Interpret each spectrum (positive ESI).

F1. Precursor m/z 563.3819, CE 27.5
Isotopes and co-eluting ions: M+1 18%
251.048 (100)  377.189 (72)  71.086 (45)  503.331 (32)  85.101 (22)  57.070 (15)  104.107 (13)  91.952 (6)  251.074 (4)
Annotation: By mass alone: 104.107 C5H14NO+, 85.101 C6H13+, 71.086 C5H11+, 57.070 C4H9+. Retention time: 4.6 min.

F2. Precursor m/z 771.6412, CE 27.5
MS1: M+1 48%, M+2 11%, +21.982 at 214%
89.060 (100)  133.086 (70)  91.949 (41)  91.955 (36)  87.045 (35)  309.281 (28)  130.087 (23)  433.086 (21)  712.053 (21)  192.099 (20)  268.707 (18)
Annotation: By mass alone: 89.060 C4H9O2+, 87.045 C4H7O2+. Commonly read as 89.060 (polyethylene glycol unit), though other structures fit. Retention time: 4.5 min.

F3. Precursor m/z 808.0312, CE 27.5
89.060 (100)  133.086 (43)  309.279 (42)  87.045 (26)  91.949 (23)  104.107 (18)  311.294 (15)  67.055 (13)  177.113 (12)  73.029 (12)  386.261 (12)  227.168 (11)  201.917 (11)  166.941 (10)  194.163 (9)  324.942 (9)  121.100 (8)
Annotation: By mass alone: 104.107 C5H14NO+, 89.060 C4H9O2+, 87.045 C4H7O2+, 73.029 C3H5O2+, 67.055 C5H7+. Commonly read as 104.107 (choline), 89.060 (polyethylene glycol unit), though other structures fit. Retention time: 4.1 min.

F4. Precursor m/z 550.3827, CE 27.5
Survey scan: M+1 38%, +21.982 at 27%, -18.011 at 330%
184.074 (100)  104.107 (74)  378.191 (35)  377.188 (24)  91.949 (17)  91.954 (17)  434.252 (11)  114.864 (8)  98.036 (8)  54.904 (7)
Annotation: Composition C28H57NO7P+; not identified further. This scan alone may not settle the call. Retention time: 4.4 min.
Peak assignments: 104.107 C5H14NO+; 184.074 C5H15NO4P+

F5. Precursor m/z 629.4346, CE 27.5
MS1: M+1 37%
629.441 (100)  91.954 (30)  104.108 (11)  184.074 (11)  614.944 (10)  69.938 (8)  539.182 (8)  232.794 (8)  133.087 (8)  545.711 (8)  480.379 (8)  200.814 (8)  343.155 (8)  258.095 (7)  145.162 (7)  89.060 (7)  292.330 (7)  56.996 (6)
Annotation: Ion formula probably C34H63NO7P+. What was isolated is the M+1 isotope of that ion. Retention time: 4.6 min.

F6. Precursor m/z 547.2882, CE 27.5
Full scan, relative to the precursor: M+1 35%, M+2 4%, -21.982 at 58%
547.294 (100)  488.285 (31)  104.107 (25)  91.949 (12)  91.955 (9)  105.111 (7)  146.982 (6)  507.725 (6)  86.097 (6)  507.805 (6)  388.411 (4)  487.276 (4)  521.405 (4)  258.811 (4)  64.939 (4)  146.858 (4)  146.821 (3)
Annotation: By mass alone: 104.107 C5H14NO+, 86.097 C5H12N+. Commonly read as 104.107 (choline), 86.097 (leucine or isoleucine immonium), though other structures fit. Retention time: 4.6 min.

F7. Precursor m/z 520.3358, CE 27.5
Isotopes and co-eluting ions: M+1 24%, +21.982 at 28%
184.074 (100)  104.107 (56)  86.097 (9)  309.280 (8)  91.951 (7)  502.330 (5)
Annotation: Tentatively the lipid LPC 18:2 (C26H50NO7P, [M+H]+). Retention time: 4.3 min.
Peak assignments: 86.097 C5H12N+; 104.107 C5H14NO+; 184.074 C5H15NO4P+; 309.280 C20H37O2+; 502.330 C26H49NO6P+ (loss of H2O)

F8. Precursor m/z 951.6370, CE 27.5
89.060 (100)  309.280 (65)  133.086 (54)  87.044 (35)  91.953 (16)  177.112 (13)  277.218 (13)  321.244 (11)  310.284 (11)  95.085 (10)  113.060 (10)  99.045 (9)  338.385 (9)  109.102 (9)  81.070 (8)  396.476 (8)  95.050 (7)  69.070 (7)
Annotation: By mass alone: 109.102 C8H13+, 89.060 C4H9O2+, 87.044 C4H7O2+, 81.070 C6H9+, 69.070 C5H9+. Commonly read as 89.060 (polyethylene glycol unit), though other structures fit. The spectrum may be mixed. Retention time: 4.3 min.

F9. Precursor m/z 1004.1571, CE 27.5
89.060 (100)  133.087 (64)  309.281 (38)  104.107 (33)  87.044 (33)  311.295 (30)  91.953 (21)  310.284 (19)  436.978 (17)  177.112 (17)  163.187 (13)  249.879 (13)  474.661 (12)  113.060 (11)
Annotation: By mass alone: 104.107 C5H14NO+, 89.060 C4H9O2+, 87.044 C4H7O2+. Commonly read as 104.107 (choline), 89.060 (polyethylene glycol unit), though other structures fit. Retention time: 4.2 min.

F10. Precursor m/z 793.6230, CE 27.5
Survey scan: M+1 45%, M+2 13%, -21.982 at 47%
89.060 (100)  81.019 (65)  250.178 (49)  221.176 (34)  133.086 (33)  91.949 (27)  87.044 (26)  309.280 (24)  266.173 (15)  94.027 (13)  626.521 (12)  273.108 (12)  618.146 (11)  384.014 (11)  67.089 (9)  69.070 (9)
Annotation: By mass alone: 89.060 C4H9O2+, 87.044 C4H7O2+, 69.070 C5H9+. Commonly read as 89.060 (polyethylene glycol unit), though other structures fit. Retention time: 4.5 min.

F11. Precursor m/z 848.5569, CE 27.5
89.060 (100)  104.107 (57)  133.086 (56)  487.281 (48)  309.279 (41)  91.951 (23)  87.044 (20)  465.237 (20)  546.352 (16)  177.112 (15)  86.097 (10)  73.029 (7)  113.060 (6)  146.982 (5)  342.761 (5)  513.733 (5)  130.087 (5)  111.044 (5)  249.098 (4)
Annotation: By mass alone: 104.107 C5H14NO+, 89.060 C4H9O2+, 87.044 C4H7O2+, 86.097 C5H12N+, 73.029 C3H5O2+. Commonly read as 104.107 (choline), 89.060 (polyethylene glycol unit), though other structures fit. Retention time: 4.2 min.

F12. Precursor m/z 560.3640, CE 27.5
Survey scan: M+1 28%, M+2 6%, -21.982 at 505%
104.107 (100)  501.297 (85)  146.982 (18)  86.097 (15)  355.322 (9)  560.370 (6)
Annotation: Tentatively the lipid LPC 19:0 (C27H56NO7P, [M+Na]+). Retention time: 4.4 min.
Peak assignments: 86.097 C5H12N+; 104.107 C5H14NO+; 146.982 C2H5NaO4P+; 355.322 C22H43O3+; 501.297 C24H47NaO7P+ (loss of C3H9N); 560.370 precursor

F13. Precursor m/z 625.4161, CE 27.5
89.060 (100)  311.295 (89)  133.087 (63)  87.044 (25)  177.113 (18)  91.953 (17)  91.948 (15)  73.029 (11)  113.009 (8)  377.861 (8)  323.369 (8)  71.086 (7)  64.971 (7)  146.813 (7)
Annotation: By mass alone: 89.060 C4H9O2+, 87.044 C4H7O2+, 73.029 C3H5O2+, 71.086 C5H11+. Commonly read as 89.060 (polyethylene glycol unit), though other structures fit. Ranked ion formulas (unconfirmed): C31H61O12+ 0.27. Retention time: 4.1 min.

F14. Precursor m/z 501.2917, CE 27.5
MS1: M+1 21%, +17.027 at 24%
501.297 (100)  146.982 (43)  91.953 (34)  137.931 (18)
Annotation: Ion formula probably C24H47NaO7P+. This ion alone may not settle the call. Retention time: 4.4 min.

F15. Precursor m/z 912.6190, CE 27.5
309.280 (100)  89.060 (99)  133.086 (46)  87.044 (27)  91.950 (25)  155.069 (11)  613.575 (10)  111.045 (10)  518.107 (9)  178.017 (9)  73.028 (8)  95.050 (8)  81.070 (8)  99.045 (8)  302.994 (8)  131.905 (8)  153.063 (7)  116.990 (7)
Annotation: C46H90NO16+; most likely C46H86O16 as [M+NH4]+. No structure assigned. Retention time: 4.2 min.
Peak assignments: 73.028 C3H5O2+; 81.070 C6H9+; 87.044 C4H7O2+; 89.060 C4H9O2+; 95.050 C6H7O+; 99.045 C5H7O2+; 111.045 C6H7O2+; 133.086 C6H13O3+; 309.280 C20H37O2+; 613.575 C38H77O5+

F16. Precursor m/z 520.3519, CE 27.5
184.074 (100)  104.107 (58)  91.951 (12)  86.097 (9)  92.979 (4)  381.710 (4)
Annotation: Ion formula probably C30H51NO4P+. This ion alone may not settle the call. The spectrum may be mixed. Retention time: 4.6 min.
Peak assignments: 184.074 C5H15NO4P+

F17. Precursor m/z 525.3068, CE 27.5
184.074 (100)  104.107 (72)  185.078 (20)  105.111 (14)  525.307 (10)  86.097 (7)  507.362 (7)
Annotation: By mass alone: 104.107 C5H14NO+, 86.097 C5H12N+. Commonly read as 104.107 (choline), though other structures fit. The spectrum may be mixed. Retention time: 4.6 min.

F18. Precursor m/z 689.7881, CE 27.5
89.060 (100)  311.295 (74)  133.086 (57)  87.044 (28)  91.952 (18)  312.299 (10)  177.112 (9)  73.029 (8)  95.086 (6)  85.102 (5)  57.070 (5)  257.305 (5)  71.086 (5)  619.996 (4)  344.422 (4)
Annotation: By mass alone: 95.086 C7H11+, 89.060 C4H9O2+, 87.044 C4H7O2+, 85.102 C6H13+, 73.029 C3H5O2+, 57.070 C4H9+. Commonly read as 89.060 (polyethylene glycol unit), though other structures fit. Retention time: 4.0 min.

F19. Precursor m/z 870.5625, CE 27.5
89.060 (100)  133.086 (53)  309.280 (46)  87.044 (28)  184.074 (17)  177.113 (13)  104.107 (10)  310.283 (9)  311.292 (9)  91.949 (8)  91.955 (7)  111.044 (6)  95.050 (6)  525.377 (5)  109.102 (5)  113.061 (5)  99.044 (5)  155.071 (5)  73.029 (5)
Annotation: By mass alone: 109.102 C8H13+, 104.107 C5H14NO+, 89.060 C4H9O2+, 87.044 C4H7O2+. Commonly read as 89.060 (polyethylene glycol unit), though other structures fit. Retention time: 4.0 min.

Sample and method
Sample origin: Mus musculus
Instrument: Thermo Q Exactive Orbitrap
Run details: medium: control diet; treatment: vehicle; material: blood plasma; chromatography: Reversed phase; Thermo Acclaim C30 (150 x 2.1mm,3um); diet: ctrl; sample source: Plasma
Project: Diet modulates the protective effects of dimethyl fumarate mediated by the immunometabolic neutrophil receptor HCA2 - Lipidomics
